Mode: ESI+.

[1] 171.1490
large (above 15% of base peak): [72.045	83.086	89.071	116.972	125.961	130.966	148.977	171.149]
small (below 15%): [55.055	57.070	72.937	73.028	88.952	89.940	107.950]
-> Tentatively 3-Cyclohexyl-1,1-dimethylurea, CN(C)C(=O)NC1CCCCC1 (C9H18N2O, [M+H]+). Retention time: 7.2 min.
Annotated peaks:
- 171.149 precursor
- 89.071 C3H9N2O+ loss of C6H10
- 83.086 C6H11+ loss of C3H8N2O
- 72.045 C3H6NO+ loss of C6H13N
- 55.055 C4H7+ loss of C5H12N2O
Ranked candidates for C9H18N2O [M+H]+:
- 3-Cyclohexyl-1,1-dimethylurea, CN(C)C(=O)NC1CCCCC1: 59%
- something else: 41%

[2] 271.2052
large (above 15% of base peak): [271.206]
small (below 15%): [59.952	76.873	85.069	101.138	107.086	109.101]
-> Ion formula probably C19H27O+. Retention time: 7.2 min.

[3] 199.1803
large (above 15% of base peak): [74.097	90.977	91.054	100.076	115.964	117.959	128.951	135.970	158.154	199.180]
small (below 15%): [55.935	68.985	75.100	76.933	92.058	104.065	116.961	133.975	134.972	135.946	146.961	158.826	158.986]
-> Ion formula probably C11H23N2O+. Retention time: 7.2 min.

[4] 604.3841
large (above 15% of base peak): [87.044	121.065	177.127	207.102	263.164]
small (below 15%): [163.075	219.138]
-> [M+NH4]+ of C34H50O8, probably Cc1cc(CCC(=O)OCCOCCOCCOC(=O)CCc2cc(C)c(O)c(C(C)(C)C)c2)cc(C(C)(C)C)c1O. Likely class: Benzene and substituted derivatives. Retention time: 7.3 min.
Annotated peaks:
- 263.164 C16H23O3+ (*CCOC(=O)CCc1cc(C)c(O)c(C(C)(C)C)c1)
- 219.138 C14H19O2+ (*C(=O)CCc1cc(C)c(O)c(C(C)(C)C)c1)
- 207.102 C12H15O3+
- 177.127 C12H17O+ (*Cc1cc(C)c(O)c(C(C)(C)C)c1)
- 163.075 C10H11O2+
- 121.065 C8H9O+
- 87.044 C4H7O2+
Ranked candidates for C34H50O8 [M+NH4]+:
- Cc1cc(CCC(=O)OCCOCCOCCOC(=O)CCc2cc(C)c(O)c(C(C)(C)C)c2)cc(C(C)(C)C)c1O: 85%
- something else: 15%

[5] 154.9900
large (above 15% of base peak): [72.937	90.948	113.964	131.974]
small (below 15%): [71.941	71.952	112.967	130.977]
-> Reads as inorganic or metal-containing ion. Retention time: 7.3 min.

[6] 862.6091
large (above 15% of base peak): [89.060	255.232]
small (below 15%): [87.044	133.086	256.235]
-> Likely CCCCCCCCCCCCCC(=O)OCCOCCOCCOCCOCCOCCOCCOCCOCCOCCOCCOCCOCCOCCO or a close isomer (C42H84O16, [M+NH4]+). Likely class: Fatty Acyls. Retention time: 7.3 min.
Annotated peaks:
- 255.232 C16H31O2+
- 133.086 C6H13O3+
- 89.060 C4H9O2+
Ranked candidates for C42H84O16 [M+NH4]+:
- CCCCCCCCCCCCCC(=O)OCCOCCOCCOCCOCCOCCOCCOCCOCCOCCOCCOCCOCCOCCO: 77%
- something else: 23%

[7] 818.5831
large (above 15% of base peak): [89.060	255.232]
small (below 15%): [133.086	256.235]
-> Likely CCCCCCCCCCCCCC(=O)OCCOCCOCCOCCOCCOCCOCCOCCOCCOCCOCCOCCOCCO or a close isomer (C40H80O15, [M+NH4]+). Likely class: Fatty Acyls. Retention time: 7.3 min.
Annotated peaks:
- 255.232 C16H31O2+
- 133.086 C6H13O3+
- 89.060 C4H9O2+
Ranked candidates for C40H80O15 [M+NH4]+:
- CCCCCCCCCCCCCC(=O)OCCOCCOCCOCCOCCOCCOCCOCCOCCOCCOCCOCCOCCO: 78%
- something else: 22%

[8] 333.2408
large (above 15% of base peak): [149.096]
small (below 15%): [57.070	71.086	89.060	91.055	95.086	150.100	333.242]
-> Ion formula probably C21H33O3+. This scan alone may not settle the call. Retention time: 7.3 min.
Annotated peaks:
- 333.242 precursor
- 149.096 C10H13O+ loss of C11H20O2
- 91.055 C7H7+
- 57.070 C4H9+

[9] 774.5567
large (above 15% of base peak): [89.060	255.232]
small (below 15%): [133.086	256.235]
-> Likely CCCCCCCCCCCCCC(=O)OCCOCCOCCOCCOCCOCCOCCOCCOCCOCCOCCOCCO or a close isomer (C38H76O14, [M+NH4]+). Retention time: 7.4 min.
Annotated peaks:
- 255.232 C16H31O2+
- 133.086 C6H13O3+
- 89.060 C4H9O2+
Ranked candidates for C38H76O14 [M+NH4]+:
- CCCCCCCCCCCCCC(=O)OCCOCCOCCOCCOCCOCCOCCOCCOCCOCCOCCOCCO: 71%
- something else: 29%

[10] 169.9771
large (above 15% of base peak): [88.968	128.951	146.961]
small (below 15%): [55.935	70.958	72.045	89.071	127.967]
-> Reads as inorganic or metal-containing ion. Retention time: 7.4 min.

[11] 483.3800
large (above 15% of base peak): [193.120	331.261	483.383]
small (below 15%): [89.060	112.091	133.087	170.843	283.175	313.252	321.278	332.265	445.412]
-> Ion formula probably C30H52NaO3+. This scan alone may not settle the call. Retention time: 7.4 min.
Annotated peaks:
- 483.383 precursor
- 331.261 C20H36NaO2+ loss of C10H16O
- 321.278 C21H37O2+ loss of C9H15NaO
- 313.252 C22H33O+ loss of C8H19NaO2
- 193.120 C10H18NaO2+

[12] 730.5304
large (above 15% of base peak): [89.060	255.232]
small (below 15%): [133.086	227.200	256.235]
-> Likely CCCCCCCCCCCCCC(=O)OCCOCCOCCOCCOCCOCCOCCOCCOCCOCCOCCO or a close isomer (C36H72O13, [M+NH4]+). Likely class: Fatty Acyls. Retention time: 7.4 min.
Annotated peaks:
- 255.232 C16H31O2+
- 133.086 C6H13O3+
- 89.060 C4H9O2+
Ranked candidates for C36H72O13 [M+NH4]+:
- CCCCCCCCCCCCCC(=O)OCCOCCOCCOCCOCCOCCOCCOCCOCCOCCOCCO: 74%
- something else: 26%

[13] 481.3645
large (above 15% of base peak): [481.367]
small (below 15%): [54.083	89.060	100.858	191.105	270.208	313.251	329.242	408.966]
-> Ion formula probably C30H50NaO3+. This scan alone may not settle the call. Retention time: 7.4 min.

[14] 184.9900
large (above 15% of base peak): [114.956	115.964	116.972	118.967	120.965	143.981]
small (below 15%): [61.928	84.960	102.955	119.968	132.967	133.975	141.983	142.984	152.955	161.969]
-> Reads as inorganic or metal-containing ion. Retention time: 7.4 min.

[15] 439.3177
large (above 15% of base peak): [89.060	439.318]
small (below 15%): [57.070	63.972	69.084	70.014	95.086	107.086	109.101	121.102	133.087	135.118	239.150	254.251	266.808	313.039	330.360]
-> Ion formula probably C27H44NaO3+. This scan alone may not settle the call. Retention time: 7.4 min.
Annotated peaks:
- 439.318 precursor
- 121.102 C9H13+
- 109.101 C8H13+
- 107.086 C8H11+
- 95.086 C7H11+
- 57.070 C4H9+
Ranked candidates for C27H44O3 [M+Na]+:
- Calcitriol, C=C1C(=CC=C2CCCC3(C)C2CCC3C(C)CCCC(C)(C)O)CC(O)CC1O: 26%
- Secalciferol, C=C1CCC(O)CC1=CC=C1CCCC2(C)C1CCC2C(C)CCC(O)C(C)(C)O: 8%
- Tacalcitol, C=C1C(=CC=C2CCCC3(C)C2CCC3C(C)CCC(O)C(C)C)CC(O)CC1O: 3%
- something else: 63%

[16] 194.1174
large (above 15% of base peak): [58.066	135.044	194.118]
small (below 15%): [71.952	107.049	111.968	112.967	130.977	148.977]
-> Likely formula C11H16NO2 ([M]+, ion C11H16NO2+). Retention time: 7.5 min.
Annotated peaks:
- 194.118 precursor
- 135.044 C8H7O2+ loss of C3H9N
- 107.049 C7H7O+ loss of C4H9NO
- 58.066 C3H8N+ loss of C8H8O2
Ranked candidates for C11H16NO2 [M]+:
- (4-carboxyphenyl)methyl-trimethylazanium, C[N+](C)(C)Cc1ccc(C(=O)O)cc1: 53%
- something else: 47%

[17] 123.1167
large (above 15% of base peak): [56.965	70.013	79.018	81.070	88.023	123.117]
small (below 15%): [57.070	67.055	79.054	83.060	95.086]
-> Ion formula probably C9H15+. Much of the strong signal is not assigned to this ion. Retention time: 7.5 min.

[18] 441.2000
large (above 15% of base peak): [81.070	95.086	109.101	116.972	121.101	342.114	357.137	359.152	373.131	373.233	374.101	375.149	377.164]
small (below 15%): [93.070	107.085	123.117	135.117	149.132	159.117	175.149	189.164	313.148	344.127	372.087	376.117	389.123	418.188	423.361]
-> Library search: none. No formula scored well. Small ions: 159.117 C12H15+, 149.132 C11H17+, 135.117 C10H15+, 123.117 C9H15+, 121.101 C9H13+, 109.101 C8H13+, 107.085 C8H11+, 95.086 C7H11+, 93.070 C7H9+, 81.070 C6H9+. Retention time: 7.5 min.

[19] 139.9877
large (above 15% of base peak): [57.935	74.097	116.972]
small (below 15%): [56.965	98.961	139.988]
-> Reads as inorganic or metal-containing ion. This scan alone may not settle the call. Retention time: 7.6 min.

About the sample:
Organism or sample type: Rattus norvegicus
Mass spectrometer: Q Exactive
Preparation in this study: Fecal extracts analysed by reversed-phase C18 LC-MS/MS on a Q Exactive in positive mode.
Sample: treatment: prebiotic diet; material: feces; setting: chronic disruption of rhythms
Dataset: ONR Primary - Rat - fecal
Repository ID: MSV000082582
